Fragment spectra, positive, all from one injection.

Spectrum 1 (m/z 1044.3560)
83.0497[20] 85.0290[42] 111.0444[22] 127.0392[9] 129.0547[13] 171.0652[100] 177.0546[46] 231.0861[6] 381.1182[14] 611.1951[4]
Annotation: Tentative composition C46H62NO26+. Eluted at 358 s.

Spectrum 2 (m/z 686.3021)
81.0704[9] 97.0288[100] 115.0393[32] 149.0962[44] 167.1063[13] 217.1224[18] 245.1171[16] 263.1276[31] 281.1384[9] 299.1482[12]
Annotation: Fragment formulas: 263.1276 C15H19O4+, 245.1171 C15H17O3+, 217.1224 C14H17O2+, 149.0962 C10H13O+, 115.0393 C5H7O3+, 97.0288 C5H5O2+. Likely formula C32H44O15 ([M+NH4]+, ion C32H48NO15+). Eluted at 351 s.

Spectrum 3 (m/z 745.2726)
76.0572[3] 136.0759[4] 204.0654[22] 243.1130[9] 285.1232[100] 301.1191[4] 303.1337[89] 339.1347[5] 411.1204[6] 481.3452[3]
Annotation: Main product ions: 303.1337 C16H19N2O4+, 285.1232 C16H17N2O3+. Likely formula C38H40N4O12 ([M+H]+, ion C38H41N4O12+). Likely class: Tetrapyrroles and derivatives. Eluted at 363 s.
Structure candidates for C38H40N4O12 [M+H]+, most likely first: 0.19 COC(=O)C1C(=O)c2c([nH]c(Cc3[nH]c(C=O)c(C)c3CCOC(=O)CC(=O)O)c2C)C1c1[nH]c(C=C2NC(=O)C(C3CO3)=C2C)c(C)c1CCC(=O)O (in silico); 0.81 none of these

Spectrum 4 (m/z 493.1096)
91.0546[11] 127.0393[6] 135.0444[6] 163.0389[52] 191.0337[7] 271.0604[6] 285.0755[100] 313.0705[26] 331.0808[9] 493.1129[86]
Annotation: Main product ions: 313.0705 C17H13O6+, 285.0755 C16H13O5+, 163.0389 C9H7O3+. Tentative composition C26H21O10+. Eluted at 378 s.
Structure candidates for C26H20O10 [M+H]+, most likely first: 0.05 Salvianolic acid C, O=C(C=Cc1ccc(O)c2oc(-c3ccc(O)c(O)c3)cc12)OC(Cc1ccc(O)c(O)c1)C(=O)O; 0.04 O=C(O)C=Cc1ccc(OC2Oc3ccc(C=CC(=O)O)cc3OC2c2ccc(O)c(O)c2)c(O)c1; 0.04 O=C(C=Cc1ccc2c(c1)OC(c1ccc(O)c(O)c1)C(C(=O)O)O2)OC=Cc1ccc(O)c(O)c1; 0.03 O=C(C=Cc1ccc2c(c1)OC(C(=O)O)C(c1ccc(O)c(O)c1)O2)OC=Cc1ccc(O)c(O)c1; 0.03 O=C(O)C=Cc1ccc2c(c1)OC(c1ccc(O)c(O)c1)C(c1cc(O)c(O)cc1C=CC(=O)O)O2; 0.81 none of these

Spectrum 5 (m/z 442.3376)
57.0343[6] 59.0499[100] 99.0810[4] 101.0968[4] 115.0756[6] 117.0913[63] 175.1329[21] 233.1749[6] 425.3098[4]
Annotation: Peaks explained: 175.1329 C9H19O3+, 117.0913 C6H13O2+, 59.0499 C3H7O+, 57.0343 C3H5O+. [M+NH4]+ of C21H44O8, probably PPG (7), CC(O)COC(C)COC(C)COC(C)COC(C)COC(C)COC(C)CO. Likely class: Organooxygen compounds. Eluted at 374 s.
Structure candidates for C21H44O8 [M+NH4]+, most likely first: 0.86 PPG (7), CC(O)COC(C)COC(C)COC(C)COC(C)COC(C)COC(C)CO; 0.03 CC(O)COCC(C)OCC(C)OCC(C)OCC(C)OCC(C)OCC(C)O; 0.11 none of these

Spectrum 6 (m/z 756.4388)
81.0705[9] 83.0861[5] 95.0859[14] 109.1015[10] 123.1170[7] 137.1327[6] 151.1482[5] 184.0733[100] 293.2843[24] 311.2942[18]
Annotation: Low-mass fragments fit 109.1015 C8H13+, 95.0859 C7H11+, 81.0705 C6H9+. No formula scored well. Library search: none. Eluted at 358 s.

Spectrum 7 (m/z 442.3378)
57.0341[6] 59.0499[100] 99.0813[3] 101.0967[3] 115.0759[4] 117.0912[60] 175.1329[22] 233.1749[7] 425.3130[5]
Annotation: Assigned ions: 117.0912 C6H13O2+, 59.0499 C3H7O+. [M+NH4]+ of C21H44O8, probably PPG (7), CC(O)COC(C)COC(C)COC(C)COC(C)COC(C)COC(C)CO. Likely class: Organooxygen compounds. Eluted at 372 s.
Structure candidates for C21H44O8 [M+NH4]+, most likely first: 0.86 PPG (7), CC(O)COC(C)COC(C)COC(C)COC(C)COC(C)COC(C)CO; 0.03 CC(O)COCC(C)OCC(C)OCC(C)OCC(C)OCC(C)OCC(C)O; 0.11 none of these

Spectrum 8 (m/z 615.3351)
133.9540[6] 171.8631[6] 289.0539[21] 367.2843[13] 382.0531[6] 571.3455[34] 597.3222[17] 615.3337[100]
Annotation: Mass differences fit CO2 to 571.3455. Peaks explained: 597.3222 C29H50NaO11+, 571.3455 C28H52NaO10+, 289.0539 C9H14NaO9+. Likely formula C29H52O12 ([M+Na]+, ion C29H52NaO12+). Eluted at 352 s.

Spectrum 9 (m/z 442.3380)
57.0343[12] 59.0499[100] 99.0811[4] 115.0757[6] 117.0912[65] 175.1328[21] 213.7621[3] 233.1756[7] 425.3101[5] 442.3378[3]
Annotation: Fragment formulas: 117.0912 C6H13O2+, 59.0499 C3H7O+. [M+NH4]+ of C21H44O8, probably PPG (7), CC(O)COC(C)COC(C)COC(C)COC(C)COC(C)COC(C)CO. Likely class: Organooxygen compounds. Eluted at 375 s.
Structure candidates for C21H44O8 [M+NH4]+, most likely first: 0.86 PPG (7), CC(O)COC(C)COC(C)COC(C)COC(C)COC(C)COC(C)CO; 0.03 CC(O)COCC(C)OCC(C)OCC(C)OCC(C)OCC(C)OCC(C)O; 0.11 none of these

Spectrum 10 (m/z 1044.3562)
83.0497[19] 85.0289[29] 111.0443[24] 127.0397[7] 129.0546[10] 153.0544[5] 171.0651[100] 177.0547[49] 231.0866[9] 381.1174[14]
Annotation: Fragment formulas: 177.0547 C10H9O3+, 171.0651 C8H11O4+. Tentative composition C46H62NO26+. Eluted at 359 s.

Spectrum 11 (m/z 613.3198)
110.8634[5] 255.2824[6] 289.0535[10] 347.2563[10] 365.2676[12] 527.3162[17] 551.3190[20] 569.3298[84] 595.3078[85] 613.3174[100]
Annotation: Mass differences fit H2O to 595.3078, CO2 to 569.3298. Fragments: 595.3078 C29H48NaO11+, 569.3298 C28H50NaO10+, 551.3190 C28H48NaO9+. Tentative composition C29H50NaO12+. Eluted at 353 s.

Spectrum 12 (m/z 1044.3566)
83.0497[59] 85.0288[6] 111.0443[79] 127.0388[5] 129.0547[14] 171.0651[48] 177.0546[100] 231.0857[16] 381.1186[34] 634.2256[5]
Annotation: Peaks explained: 177.0546 C10H9O3+, 111.0443 C6H7O2+, 83.0497 C5H7O+. Tentative composition C46H62NO26+. Eluted at 360 s.

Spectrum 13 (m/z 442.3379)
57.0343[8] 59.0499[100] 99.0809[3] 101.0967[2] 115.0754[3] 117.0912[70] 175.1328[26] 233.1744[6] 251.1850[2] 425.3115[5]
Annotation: Assigned ions: 175.1328 C9H19O3+, 117.0912 C6H13O2+, 59.0499 C3H7O+, 57.0343 C3H5O+. [M+NH4]+ of C21H44O8, probably PPG (7), CC(O)COC(C)COC(C)COC(C)COC(C)COC(C)COC(C)CO. Likely class: Organooxygen compounds. Eluted at 369 s.
Structure candidates for C21H44O8 [M+NH4]+, most likely first: 0.86 PPG (7), CC(O)COC(C)COC(C)COC(C)COC(C)COC(C)COC(C)CO; 0.03 CC(O)COCC(C)OCC(C)OCC(C)OCC(C)OCC(C)OCC(C)O; 0.11 none of these

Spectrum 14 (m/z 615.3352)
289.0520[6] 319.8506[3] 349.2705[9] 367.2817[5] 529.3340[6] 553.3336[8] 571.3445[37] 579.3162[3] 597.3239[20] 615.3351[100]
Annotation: Mass differences fit H2O to 597.3239, CO2 to 571.3445, C3H2O3 to 529.3340. Fragments: 597.3239 C29H50NaO11+, 571.3445 C28H52NaO10+, 349.2705 C20H38NaO3+. Likely formula C29H52O12 ([M+Na]+, ion C29H52NaO12+). Eluted at 354 s.

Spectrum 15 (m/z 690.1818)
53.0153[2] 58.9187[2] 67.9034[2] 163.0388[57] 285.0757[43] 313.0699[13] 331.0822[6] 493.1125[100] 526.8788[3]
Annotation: Tentative formulas, best first: C35H32NO14+ (score 0.57, explains 83%). If C35H32NO14+: main product ions: 493.1125 C26H21O10+, 331.0822 C17H15O7+, 313.0699 C17H13O6+, 285.0757 C16H13O5+, 163.0388 C9H7O3+. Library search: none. Eluted at 378 s.

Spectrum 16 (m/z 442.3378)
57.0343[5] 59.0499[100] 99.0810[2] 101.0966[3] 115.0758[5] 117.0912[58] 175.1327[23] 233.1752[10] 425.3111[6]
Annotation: Fragment formulas: 117.0912 C6H13O2+, 59.0499 C3H7O+. [M+NH4]+ of C21H44O8, probably PPG (7), CC(O)COC(C)COC(C)COC(C)COC(C)COC(C)COC(C)CO. Likely class: Organooxygen compounds. Eluted at 372 s.
Structure candidates for C21H44O8 [M+NH4]+, most likely first: 0.86 PPG (7), CC(O)COC(C)COC(C)COC(C)COC(C)COC(C)COC(C)CO; 0.03 CC(O)COCC(C)OCC(C)OCC(C)OCC(C)OCC(C)OCC(C)O; 0.11 none of these

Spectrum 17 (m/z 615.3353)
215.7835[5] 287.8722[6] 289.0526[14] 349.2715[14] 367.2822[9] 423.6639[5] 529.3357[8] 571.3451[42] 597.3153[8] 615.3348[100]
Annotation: Mass differences fit CO2 to 571.3451, C3H2O3 to 529.3357. Likely formula C29H52O12 ([M+Na]+, ion C29H52NaO12+). This scan alone may not settle the call. Eluted at 350 s.

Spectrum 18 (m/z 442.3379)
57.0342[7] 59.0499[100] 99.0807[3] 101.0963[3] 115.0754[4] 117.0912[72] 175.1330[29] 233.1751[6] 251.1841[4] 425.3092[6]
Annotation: Assigned ions: 175.1330 C9H19O3+, 117.0912 C6H13O2+, 59.0499 C3H7O+, 57.0342 C3H5O+. [M+NH4]+ of C21H44O8, probably PPG (7), CC(O)COC(C)COC(C)COC(C)COC(C)COC(C)COC(C)CO. Likely class: Organooxygen compounds. Eluted at 368 s.
Structure candidates for C21H44O8 [M+NH4]+, most likely first: 0.86 PPG (7), CC(O)COC(C)COC(C)COC(C)COC(C)COC(C)COC(C)CO; 0.03 CC(O)COCC(C)OCC(C)OCC(C)OCC(C)OCC(C)OCC(C)O; 0.11 none of these

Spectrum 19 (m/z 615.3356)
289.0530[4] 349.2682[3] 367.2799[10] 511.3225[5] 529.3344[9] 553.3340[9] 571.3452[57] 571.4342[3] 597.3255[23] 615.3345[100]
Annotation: Mass differences fit H2O to 597.3255, CO2 to 571.3452, C3H2O3 to 529.3344. Fragments: 597.3255 C29H50NaO11+, 571.3452 C28H52NaO10+, 553.3340 C28H50NaO9+, 529.3344 C26H50NaO9+, 511.3225 C26H48NaO8+, 289.0530 C9H14NaO9+. Likely formula C29H52O12 ([M+Na]+, ion C29H52NaO12+). Eluted at 365 s.

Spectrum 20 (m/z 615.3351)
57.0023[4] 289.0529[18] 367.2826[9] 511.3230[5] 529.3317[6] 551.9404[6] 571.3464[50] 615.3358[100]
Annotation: Mass differences fit CO2 to 571.3464. Likely formula C29H52O12 ([M+Na]+, ion C29H52NaO12+). This scan alone may not settle the call. Eluted at 372 s.

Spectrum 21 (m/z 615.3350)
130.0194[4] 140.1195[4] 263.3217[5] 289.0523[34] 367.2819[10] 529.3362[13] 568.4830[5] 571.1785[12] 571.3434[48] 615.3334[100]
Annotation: Mass differences fit CO2 to 571.3434, C3H2O3 to 529.3362. Likely formula C29H52O12 ([M+Na]+, ion C29H52NaO12+). This scan alone may not settle the call. Eluted at 368 s.

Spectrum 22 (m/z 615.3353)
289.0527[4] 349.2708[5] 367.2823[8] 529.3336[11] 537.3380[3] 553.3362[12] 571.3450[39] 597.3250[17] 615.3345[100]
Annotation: Mass differences fit H2O to 597.3250, CO2 to 571.3450, C3H2O3 to 529.3336. Assigned ions: 597.3250 C29H50NaO11+, 571.3450 C28H52NaO10+, 553.3362 C28H50NaO9+, 529.3336 C26H50NaO9+. Likely formula C29H52O12 ([M+Na]+, ion C29H52NaO12+). Eluted at 360 s.

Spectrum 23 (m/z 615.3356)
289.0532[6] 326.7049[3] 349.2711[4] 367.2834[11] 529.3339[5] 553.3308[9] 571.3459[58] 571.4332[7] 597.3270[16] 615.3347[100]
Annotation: Mass differences fit H2O to 597.3270, CO2 to 571.3459. Fragments: 597.3270 C29H50NaO11+, 571.3459 C28H52NaO10+, 529.3339 C26H50NaO9+, 349.2711 C20H38NaO3+, 289.0532 C9H14NaO9+. Likely formula C29H52O12 ([M+Na]+, ion C29H52NaO12+). Eluted at 364 s.

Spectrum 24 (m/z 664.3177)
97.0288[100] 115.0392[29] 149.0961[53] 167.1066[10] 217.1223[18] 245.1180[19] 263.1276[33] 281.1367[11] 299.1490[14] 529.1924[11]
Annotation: Main product ions: 263.1276 C15H19O4+, 149.0961 C10H13O+, 115.0392 C5H7O3+, 97.0288 C5H5O2+. Tentative composition C30H50NO15+. Eluted at 357 s.

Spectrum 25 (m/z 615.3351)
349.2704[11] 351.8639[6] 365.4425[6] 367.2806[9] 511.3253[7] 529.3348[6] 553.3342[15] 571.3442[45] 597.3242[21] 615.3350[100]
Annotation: Mass differences fit H2O to 597.3242, CO2 to 571.3442, C3H2O3 to 529.3348. Main product ions: 597.3242 C29H50NaO11+, 571.3442 C28H52NaO10+, 553.3342 C28H50NaO9+, 367.2806 C20H40NaO4+, 349.2704 C20H38NaO3+. Likely formula C29H52O12 ([M+Na]+, ion C29H52NaO12+). Eluted at 358 s.

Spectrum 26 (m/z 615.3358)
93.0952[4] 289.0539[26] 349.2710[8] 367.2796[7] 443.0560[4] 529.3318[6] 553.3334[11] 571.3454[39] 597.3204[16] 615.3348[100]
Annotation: Mass differences fit CO2 to 571.3454. Peaks explained: 571.3454 C28H52NaO10+, 553.3334 C28H50NaO9+, 289.0539 C9H14NaO9+. Likely formula C29H52O12 ([M+Na]+, ion C29H52NaO12+). Eluted at 363 s.

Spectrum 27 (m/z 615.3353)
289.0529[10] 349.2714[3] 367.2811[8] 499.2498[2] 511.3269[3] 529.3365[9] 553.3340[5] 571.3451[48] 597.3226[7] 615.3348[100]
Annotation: Mass differences fit CO2 to 571.3451, C3H2O3 to 529.3365. Main product ions: 597.3226 C29H50NaO11+, 571.3451 C28H52NaO10+, 367.2811 C20H40NaO4+, 289.0529 C9H14NaO9+. Likely formula C29H52O12 ([M+Na]+, ion C29H52NaO12+). Eluted at 366 s.

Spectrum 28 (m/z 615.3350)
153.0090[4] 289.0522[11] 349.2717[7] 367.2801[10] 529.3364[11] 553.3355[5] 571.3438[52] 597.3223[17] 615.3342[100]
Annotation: Mass differences fit CO2 to 571.3438, C3H2O3 to 529.3364. Fragment formulas: 597.3223 C29H50NaO11+, 571.3438 C28H52NaO10+, 349.2717 C20H38NaO3+, 289.0522 C9H14NaO9+. Likely formula C29H52O12 ([M+Na]+, ion C29H52NaO12+). Eluted at 370 s.

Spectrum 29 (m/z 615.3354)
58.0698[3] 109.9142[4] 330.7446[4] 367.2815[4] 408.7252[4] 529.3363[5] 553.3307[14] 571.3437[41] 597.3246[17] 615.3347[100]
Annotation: Mass differences fit H2O to 597.3246, CO2 to 571.3437, C3H2O3 to 529.3363. Peaks explained: 597.3246 C29H50NaO11+, 571.3437 C28H52NaO10+, 367.2815 C20H40NaO4+. Likely formula C29H52O12 ([M+Na]+, ion C29H52NaO12+). Eluted at 355 s.

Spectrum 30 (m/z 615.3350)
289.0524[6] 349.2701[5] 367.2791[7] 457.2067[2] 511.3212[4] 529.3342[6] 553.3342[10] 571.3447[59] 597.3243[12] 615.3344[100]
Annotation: Mass differences fit H2O to 597.3243, CO2 to 571.3447, C3H2O3 to 529.3342. Fragments: 597.3243 C29H50NaO11+, 571.3447 C28H52NaO10+, 553.3342 C28H50NaO9+, 529.3342 C26H50NaO9+, 349.2701 C20H38NaO3+, 289.0524 C9H14NaO9+. Likely formula C29H52O12 ([M+Na]+, ion C29H52NaO12+). Eluted at 357 s.

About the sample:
Source: Salvia apiana
Instrument: Orbitrap Fusion
Setting: botanical garden, adult live plants
Material: leaf
Data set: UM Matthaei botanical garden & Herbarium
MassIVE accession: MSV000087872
